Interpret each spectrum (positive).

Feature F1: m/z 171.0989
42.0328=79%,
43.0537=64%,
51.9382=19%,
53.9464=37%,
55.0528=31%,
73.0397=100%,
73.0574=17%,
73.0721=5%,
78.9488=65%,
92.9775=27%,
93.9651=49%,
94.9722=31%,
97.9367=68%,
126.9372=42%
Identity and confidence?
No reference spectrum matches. No confident formula. By mass alone: 43.0537 C3H7+. It comes off at 5502 s.

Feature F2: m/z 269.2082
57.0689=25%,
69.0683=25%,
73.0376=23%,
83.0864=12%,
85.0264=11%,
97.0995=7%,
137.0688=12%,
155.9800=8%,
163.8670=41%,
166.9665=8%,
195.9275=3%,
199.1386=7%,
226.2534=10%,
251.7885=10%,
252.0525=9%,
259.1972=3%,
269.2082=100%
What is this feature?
Best ion formula, uncertain: C14H30NaO3+. It comes off at 5519 s.

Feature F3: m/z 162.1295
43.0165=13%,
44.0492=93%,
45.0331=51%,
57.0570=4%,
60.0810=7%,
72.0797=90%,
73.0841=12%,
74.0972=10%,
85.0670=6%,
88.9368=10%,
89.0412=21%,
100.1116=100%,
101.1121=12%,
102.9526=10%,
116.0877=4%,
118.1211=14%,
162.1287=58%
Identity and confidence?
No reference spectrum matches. No confident formula. By mass alone: 100.1116 C6H14N+, 72.0797 C4H10N+, 60.0810 C3H10N+, 44.0492 C2H6N+. It comes off at 5522 s.

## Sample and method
Sample origin: Homo sapiens
Mass spectrometer: 6545 Q-TOF LC/MS
Data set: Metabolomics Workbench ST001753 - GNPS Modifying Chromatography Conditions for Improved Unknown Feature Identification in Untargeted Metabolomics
Tags: GNPS
Repository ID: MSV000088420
